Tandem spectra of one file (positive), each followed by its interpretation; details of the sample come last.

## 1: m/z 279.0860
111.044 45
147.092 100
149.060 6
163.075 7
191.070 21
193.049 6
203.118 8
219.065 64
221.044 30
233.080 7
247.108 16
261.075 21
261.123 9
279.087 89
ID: Best ion formula, uncertain: C14H15O6+. Retention time: 193 s.
Peaks: 111.044 = C6H7O2+ (loss of C8H8O4); 149.060 = C9H9O2+ (loss of C5H6O4); 163.075 = C10H11O2+ (loss of C4H4O4); 191.070 = C11H11O3+ (loss of C3H4O3); 193.049 = C10H9O4+ (loss of C4H6O2); 219.065 = C12H11O4+ (loss of C2H4O2); 221.044 = C11H9O5+ (loss of C3H6O); 233.080 = C13H13O4+ (loss of CH2O2); 261.075 = C14H13O5+ (loss of H2O); 279.087 = C14H15O6+ precursor

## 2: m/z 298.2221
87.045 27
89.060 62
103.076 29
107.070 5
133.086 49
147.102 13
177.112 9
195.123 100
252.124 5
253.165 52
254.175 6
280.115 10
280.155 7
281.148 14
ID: Best ion formula, uncertain: C13H32NO6+. Retention time: 193 s.
Peaks: 87.045 = C4H7O2+; 89.060 = C4H9O2+; 103.076 = C5H11O2+ (loss of C8H21NO4); 107.070 = C4H11O3+ (loss of C9H21NO3); 133.086 = C6H13O3+ (loss of C7H19NO3); 147.102 = C7H15O3+ (loss of C6H17NO3); 195.123 = C8H19O5+ (loss of C5H13NO); 253.165 = C11H25O6+ (loss of C2H7N)

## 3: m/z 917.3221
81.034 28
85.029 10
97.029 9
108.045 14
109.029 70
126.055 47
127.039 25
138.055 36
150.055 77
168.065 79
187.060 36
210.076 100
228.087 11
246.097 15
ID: C36H57N2O25+; most likely C36H56N2O25 as [M+H]+. No structure assigned. Retention time: 195 s.
Peaks: 81.034 = C5H5O+; 85.029 = C4H5O2+; 97.029 = C5H5O2+; 108.045 = C6H6NO+; 109.029 = C6H5O2+; 126.055 = C6H8NO2+; 127.039 = C6H7O3+; 138.055 = C7H8NO2+; 150.055 = C8H8NO2+; 168.065 = C8H10NO3+; 187.060 = C8H11O5+; 210.076 = C10H12NO4+; 228.087 = C10H14NO5+; 246.097 = C10H16NO6+

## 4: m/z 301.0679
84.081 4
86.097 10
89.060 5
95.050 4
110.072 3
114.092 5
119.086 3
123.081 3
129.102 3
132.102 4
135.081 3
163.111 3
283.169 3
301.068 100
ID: Low-mass fragments fit 135.081 C9H11O+, 129.102 C6H13N2O+, 123.081 C8H11O+, 119.086 C9H11+, 114.092 C6H12NO+, 110.072 C5H8N3+, 95.050 C6H7O+, 89.060 C4H9O2+, 86.097 C5H12N+, 84.081 C5H10N+. Possible markers: 110.072 (histidine immonium), 89.060 (polyethylene glycol unit), 86.097 (leucine or isoleucine immonium). Retention time: 196 s.

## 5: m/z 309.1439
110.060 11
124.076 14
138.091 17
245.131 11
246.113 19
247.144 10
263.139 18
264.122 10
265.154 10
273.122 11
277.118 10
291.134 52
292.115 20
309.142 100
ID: Neutral losses: H2O to 291.134, CH4O to 277.118, CO2 to 265.154, CH2O2 to 263.139. Low-mass fragments fit 138.091 C8H12NO+, 124.076 C7H10NO+, 110.060 C6H8NO+. Retention time: 197 s.

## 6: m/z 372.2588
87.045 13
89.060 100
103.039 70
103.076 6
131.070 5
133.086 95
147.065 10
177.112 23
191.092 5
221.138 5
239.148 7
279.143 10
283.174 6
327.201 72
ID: C16H38NO8+; most likely C16H34O8 as [M+NH4]+. No structure assigned. Retention time: 200 s.
Structure candidates for C16H34O8 [M+NH4]+, most likely first: CCOCCOCCOCCOCCOCCOCCOCCO 0.13; none of these 0.87
Peaks: 87.045 = C4H7O2+; 89.060 = C4H9O2+; 103.039 = C4H7O3+; 103.076 = C5H11O2+; 131.070 = C6H11O3+; 133.086 = C6H13O3+; 147.065 = C6H11O4+; 177.112 = C8H17O4+ (loss of C8H21NO4); 191.092 = C8H15O5+ (loss of C8H23NO3); 327.201 = C14H31O8+ (loss of C2H7N)

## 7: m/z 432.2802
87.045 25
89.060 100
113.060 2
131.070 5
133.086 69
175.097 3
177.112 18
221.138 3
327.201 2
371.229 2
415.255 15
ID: Likely Nonaethylene glycol, OCCOCCOCCOCCOCCOCCOCCOCCOCCO (C18H38O10, [M+NH4]+). Class: Organooxygen compounds. Retention time: 206 s.
Structure candidates for C18H38O10 [M+NH4]+, most likely first: Nonaethylene glycol, OCCOCCOCCOCCOCCOCCOCCOCCOCCO 0.88; none of these 0.12
Peaks: 87.045 = C4H7O2+; 89.060 = C4H9O2+ (*CCOCCO); 131.070 = C6H11O3+; 133.086 = C6H13O3+ (*CCOCCOCCO); 177.112 = C8H17O4+ (*CCOCCOCCOCCO); 415.255 = C18H39O10+ (loss of NH3)

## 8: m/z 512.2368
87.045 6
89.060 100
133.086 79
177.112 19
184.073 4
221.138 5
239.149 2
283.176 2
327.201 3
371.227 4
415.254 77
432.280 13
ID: Likely O=S(=O)(O)OCCOCCOCCOCCOCCOCCOCCOCCOCCO (C18H38O13S, [M+NH4]+). Retention time: 206 s.
Structure candidates for C18H38O13S [M+NH4]+, most likely first: O=S(=O)(O)OCCOCCOCCOCCOCCOCCOCCOCCOCCO 0.72; none of these 0.28
Peaks: 87.045 = C4H7O2+; 89.060 = C4H9O2+ (*CCOCCO); 133.086 = C6H13O3+ (*CCOCCOCCO); 177.112 = C8H17O4+ (*CCOCCOCCOCCO); 221.138 = C10H21O5+ (*CCOCCOCCOCCOCCO); 415.254 = C18H39O10+ (*OCCOCCOCCOCCOCCOCCOCCOCCOCCO)

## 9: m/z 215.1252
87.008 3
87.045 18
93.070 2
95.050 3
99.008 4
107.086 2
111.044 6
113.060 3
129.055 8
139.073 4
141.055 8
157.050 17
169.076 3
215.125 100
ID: Ion formula C7H15N6O2+; adduct and structure open. This scan alone may not settle the call. Retention time: 207 s.

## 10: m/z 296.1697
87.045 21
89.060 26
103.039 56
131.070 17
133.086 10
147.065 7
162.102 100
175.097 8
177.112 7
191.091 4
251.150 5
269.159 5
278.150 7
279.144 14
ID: Neutral losses: NH3 to 279.144. Low-mass fragments fit 162.102 C9H12N3+, 133.086 C6H13O3+, 131.070 C6H11O3+, 103.039 C4H7O3+, 89.060 C4H9O2+, 87.045 C4H7O2+. Possible markers: 89.060 (polyethylene glycol unit). Retention time: 212 s.

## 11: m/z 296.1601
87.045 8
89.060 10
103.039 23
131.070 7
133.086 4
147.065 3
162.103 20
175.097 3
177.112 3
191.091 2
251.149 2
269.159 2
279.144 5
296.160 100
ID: Best ion formula, uncertain: C14H22N3O4+. This scan alone may not settle the call. Retention time: 212 s.
Structure candidates for C14H21N3O4 [M+H]+, most likely first: Cc1cc2nc(N)n(CC(O)C(O)C(O)CO)c2cc1C (in silico) 0.14; none of these 0.86
Peaks: 87.045 = C4H7O2+; 103.039 = C4H7O3+ (loss of C10H15N3O); 131.070 = C6H11O3+ (loss of C8H11N3O); 147.065 = C6H11O4+ (loss of C8H11N3); 162.103 = C9H12N3+ (loss of C5H10O4); 175.097 = C8H15O4+ (loss of C6H7N3); 296.160 = C14H22N3O4+ precursor

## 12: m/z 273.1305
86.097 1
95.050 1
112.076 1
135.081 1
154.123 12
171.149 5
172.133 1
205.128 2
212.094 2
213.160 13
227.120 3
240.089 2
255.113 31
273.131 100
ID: Best ion formula, uncertain: C11H22NaO6+. Another ion of the same compound would help confirm this. Retention time: 213 s.

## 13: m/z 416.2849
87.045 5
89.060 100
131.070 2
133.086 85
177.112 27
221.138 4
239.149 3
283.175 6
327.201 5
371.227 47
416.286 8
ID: C18H42NO9+; most likely C18H38O9 as [M+NH4]+. No structure assigned. Retention time: 213 s.
Structure candidates for C18H38O9 [M+NH4]+, most likely first: 3,6,9,12,15,18,21,24-octaoxahexacosan-1-ol, CCOCCOCCOCCOCCOCCOCCOCCOCCO 0.41; none of these 0.59
Peaks: 87.045 = C4H7O2+; 89.060 = C4H9O2+; 133.086 = C6H13O3+; 177.112 = C8H17O4+; 221.138 = C10H21O5+ (loss of C8H21NO4); 283.175 = C12H27O7+ (loss of C6H15NO2); 327.201 = C14H31O8+ (loss of C4H11NO); 371.227 = C16H35O9+ (loss of C2H7N); 416.286 = C18H42NO9+ precursor

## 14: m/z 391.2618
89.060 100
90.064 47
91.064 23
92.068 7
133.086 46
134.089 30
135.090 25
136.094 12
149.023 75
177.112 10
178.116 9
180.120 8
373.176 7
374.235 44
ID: Neutral losses: NH3 to 374.235. Low-mass fragments fit 133.086 C6H13O3+, 89.060 C4H9O2+. Possible markers: 133.086 (polyethylene glycol unit), 89.060 (polyethylene glycol unit). Retention time: 213 s.

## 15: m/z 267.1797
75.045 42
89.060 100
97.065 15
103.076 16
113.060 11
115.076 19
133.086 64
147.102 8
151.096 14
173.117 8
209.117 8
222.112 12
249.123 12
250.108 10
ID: Candidate ion formulas, none certain: C12H27O6+ 0.80. Top candidate: [M+H]+ of C12H26O6. If C12H27O6+: main product ions: 173.117 C9H17O3+, 151.096 C6H15O4+, 147.102 C7H15O3+, 133.086 C6H13O3+, 115.076 C6H11O2+, 113.060 C6H9O2+, 103.076 C5H11O2+, 97.065 C6H9O+, 89.060 C4H9O2+, 75.045 C3H7O2+. Retention time: 214 s.

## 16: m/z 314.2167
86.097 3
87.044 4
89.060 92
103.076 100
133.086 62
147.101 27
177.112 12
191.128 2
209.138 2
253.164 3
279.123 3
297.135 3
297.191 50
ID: Likely hexaethylene glycol monomethyl ether, COCCOCCOCCOCCOCCOCCO (C13H28O7, [M+NH4]+). Retention time: 214 s.
Structure candidates for C13H28O7 [M+NH4]+, most likely first: hexaethylene glycol monomethyl ether, COCCOCCOCCOCCOCCOCCO 0.80; none of these 0.20
Peaks: 89.060 = C4H9O2+; 103.076 = C5H11O2+ (*CCOCCOC); 133.086 = C6H13O3+ (loss of C7H19NO4); 147.101 = C7H15O3+ (*CCOCCOCCOC); 297.191 = C13H29O7+ (loss of NH3)

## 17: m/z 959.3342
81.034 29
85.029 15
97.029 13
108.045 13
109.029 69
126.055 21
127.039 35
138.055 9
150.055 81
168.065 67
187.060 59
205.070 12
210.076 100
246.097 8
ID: Low-mass fragments fit 168.065 C8H10NO3+, 138.055 C7H8NO2+, 127.039 C6H7O3+, 126.055 C6H8NO2+, 109.029 C6H5O2+, 108.045 C6H6NO+, 97.029 C5H5O2+, 85.029 C4H5O2+, 81.034 C5H5O+. Retention time: 215 s.

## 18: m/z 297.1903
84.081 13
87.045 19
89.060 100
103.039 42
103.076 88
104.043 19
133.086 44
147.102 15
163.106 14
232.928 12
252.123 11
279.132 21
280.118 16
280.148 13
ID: Low-mass fragments fit 147.102 C7H15O3+, 133.086 C6H13O3+, 103.076 C5H11O2+, 89.060 C4H9O2+, 87.045 C4H7O2+, 84.081 C5H10N+. Possible markers: 133.086 (polyethylene glycol unit), 89.060 (polyethylene glycol unit). Retention time: 217 s.

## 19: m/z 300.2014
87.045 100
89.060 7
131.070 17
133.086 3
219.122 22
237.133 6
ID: [M+NH4]+ of C12H26O7; a weak lead is Hexaethylene glycol, OCCOCCOCCOCCOCCOCCO or something close to it. Retention time: 218 s.
Structure candidates for C12H26O7 [M+NH4]+, most likely first: Hexaethylene glycol, OCCOCCOCCOCCOCCOCCO 0.37; none of these 0.63
Peaks: 87.045 = C4H7O2+; 89.060 = C4H9O2+; 131.070 = C6H11O3+ (loss of C6H19NO4); 219.122 = C10H19O5+ (loss of C2H11NO2); 237.133 = C10H21O6+ (loss of C2H9NO)

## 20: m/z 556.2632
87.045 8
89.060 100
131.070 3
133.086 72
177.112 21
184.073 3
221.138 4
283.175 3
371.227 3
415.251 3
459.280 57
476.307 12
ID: [M+NH4]+ of C20H42O14S; best candidate, uncertain: O=S(=O)(O)OCCOCCOCCOCCOCCOCCOCCOCCOCCOCCO. Retention time: 220 s.
Structure candidates for C20H42O14S [M+NH4]+, most likely first: O=S(=O)(O)OCCOCCOCCOCCOCCOCCOCCOCCOCCOCCO 0.65; none of these 0.35
Peaks: 87.045 = C4H7O2+; 89.060 = C4H9O2+; 133.086 = C6H13O3+; 177.112 = C8H17O4+; 221.138 = C10H21O5+; 459.280 = C20H43O11+ (loss of H3NO3S)

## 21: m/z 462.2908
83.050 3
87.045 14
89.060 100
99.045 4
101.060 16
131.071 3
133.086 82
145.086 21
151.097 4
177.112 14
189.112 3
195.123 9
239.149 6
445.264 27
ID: [M+NH4]+ of C19H40O11; a weak lead is OCCOCCOCCOCCOCCOCCOCCOCCOCCOCO or something close to it. Retention time: 220 s.
Structure candidates for C19H40O11 [M+NH4]+, most likely first: OCCOCCOCCOCCOCCOCCOCCOCCOCC(O)CO (in silico) 0.08; OCCOCCOCCOCCOCCOCCOCCOCCOCCOCO 0.03; none of these 0.89
Peaks: 87.045 = C4H7O2+; 89.060 = C4H9O2+; 101.060 = C5H9O2+; 133.086 = C6H13O3+; 145.086 = C7H13O3+; 177.112 = C8H17O4+; 195.123 = C8H19O5+; 239.149 = C10H23O6+; 445.264 = C19H41O11+ (loss of NH3)

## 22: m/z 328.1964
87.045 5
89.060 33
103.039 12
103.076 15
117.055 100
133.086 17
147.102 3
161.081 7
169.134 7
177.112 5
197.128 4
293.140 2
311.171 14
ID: Likely COC(=O)COCCOCCOCCOCCOCCO (C13H26O8, [M+NH4]+). Retention time: 222 s.
Structure candidates for C13H26O8 [M+NH4]+, most likely first: COC(=O)COCCOCCOCCOCCOCCO 0.72; none of these 0.28
Peaks: 87.045 = C4H7O2+; 89.060 = C4H9O2+ (*CCOCCO); 103.039 = C4H7O3+; 103.076 = C5H11O2+; 117.055 = C5H9O3+; 133.086 = C6H13O3+ (*CCOCCOCCO); 161.081 = C7H13O4+ (loss of C6H17NO4); 177.112 = C8H17O4+ (*CCOCCOCCOCCO); 311.171 = C13H27O8+ (loss of NH3)

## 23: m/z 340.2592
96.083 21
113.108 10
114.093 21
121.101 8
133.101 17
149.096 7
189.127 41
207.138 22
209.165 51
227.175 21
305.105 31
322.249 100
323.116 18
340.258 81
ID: C18H34N3O3+; most likely C18H33N3O3 as [M+H]+. No structure assigned. Retention time: 223 s.
Structure candidates, most likely first: O=C1CCCCCNC(=O)CCCCCNC(=O)CCCCCN1 as [M+H]+ 0.26; 6-[6-(6-aminohexanoylamino)hexanoylamino]hexanoic acid, NCCCCCC(=O)NCCCCCC(=O)NCCCCCC(=O)O as [M+H-H2O]+ 0.05; none of these 0.69
Peaks: 113.108 = C6H13N2+; 121.101 = C9H13+; 133.101 = C10H13+; 149.096 = C10H13O+ (loss of C8H21N3O2); 207.138 = C13H19O2+ (loss of C5H15N3O); 209.165 = C12H21N2O+ (loss of C6H13NO2); 227.175 = C12H23N2O2+ (loss of C6H11NO); 322.249 = C18H32N3O2+ (loss of H2O); 340.258 = C18H34N3O3+ precursor

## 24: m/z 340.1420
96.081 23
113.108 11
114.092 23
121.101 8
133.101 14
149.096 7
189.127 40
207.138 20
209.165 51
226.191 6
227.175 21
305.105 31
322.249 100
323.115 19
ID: Best ion formula, uncertain: C13H26NO7S+. Much of the strong signal is not assigned to this ion. Retention time: 223 s.

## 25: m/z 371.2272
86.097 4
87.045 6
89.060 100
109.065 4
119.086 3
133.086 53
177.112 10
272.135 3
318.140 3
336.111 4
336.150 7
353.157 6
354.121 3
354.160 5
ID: Likely Octaethylene glycol, OCCOCCOCCOCCOCCOCCOCCOCCO (C16H34O9, [M+H]+). Retention time: 225 s.
Structure candidates for C16H34O9 [M+H]+, most likely first: Octaethylene glycol, OCCOCCOCCOCCOCCOCCOCCOCCO 0.87; none of these 0.13
Peaks: 87.045 = C4H7O2+; 89.060 = C4H9O2+ (*CCOCCO); 133.086 = C6H13O3+ (*CCOCCOCCO); 177.112 = C8H17O4+ (*CCOCCOCCOCCO)

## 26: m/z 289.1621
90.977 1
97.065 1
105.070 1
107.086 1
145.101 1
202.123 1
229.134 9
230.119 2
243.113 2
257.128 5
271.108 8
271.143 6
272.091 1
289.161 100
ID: Low-mass fragments fit 145.101 C11H13+, 107.086 C8H11+, 105.070 C8H9+, 97.065 C6H9O+. Retention time: 225 s.

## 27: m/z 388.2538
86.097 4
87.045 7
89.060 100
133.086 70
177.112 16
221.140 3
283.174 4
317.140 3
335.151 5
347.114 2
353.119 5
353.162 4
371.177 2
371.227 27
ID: Likely Octaethylene glycol, OCCOCCOCCOCCOCCOCCOCCOCCO (C16H34O9, [M+NH4]+). Retention time: 227 s.
Structure candidates for C16H34O9 [M+NH4]+, most likely first: Octaethylene glycol, OCCOCCOCCOCCOCCOCCOCCOCCO 0.88; none of these 0.12
Peaks: 87.045 = C4H7O2+; 89.060 = C4H9O2+ (*CCOCCO); 133.086 = C6H13O3+ (*CCOCCOCCO); 177.112 = C8H17O4+ (*CCOCCOCCOCCO); 371.227 = C16H35O9+ (loss of NH3)

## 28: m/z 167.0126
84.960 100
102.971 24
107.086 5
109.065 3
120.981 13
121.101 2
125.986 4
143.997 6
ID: Likely inorganic or metal-containing ion. Retention time: 228 s.

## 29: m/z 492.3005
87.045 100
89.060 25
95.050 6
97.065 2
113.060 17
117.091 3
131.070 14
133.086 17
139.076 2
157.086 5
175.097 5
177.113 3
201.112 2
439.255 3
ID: [M+NH4]+ of C20H42O12; a weak lead is OCCOCCOCCOCCOCCOOCCOCCOCCOCCOCCO or something close to it. Retention time: 229 s.
Structure candidates for C20H42O12 [M+NH4]+, most likely first: OCCOCCOCCOCCOCCOOCCOCCOCCOCCOCCO 0.20; none of these 0.80
Peaks: 87.045 = C4H7O2+; 89.060 = C4H9O2+; 95.050 = C6H7O+; 113.060 = C6H9O2+; 131.070 = C6H11O3+; 133.086 = C6H13O3+; 157.086 = C8H13O3+; 175.097 = C8H15O4+

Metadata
Source given for the study: environmental samples
MS platform: Q Exactive
Study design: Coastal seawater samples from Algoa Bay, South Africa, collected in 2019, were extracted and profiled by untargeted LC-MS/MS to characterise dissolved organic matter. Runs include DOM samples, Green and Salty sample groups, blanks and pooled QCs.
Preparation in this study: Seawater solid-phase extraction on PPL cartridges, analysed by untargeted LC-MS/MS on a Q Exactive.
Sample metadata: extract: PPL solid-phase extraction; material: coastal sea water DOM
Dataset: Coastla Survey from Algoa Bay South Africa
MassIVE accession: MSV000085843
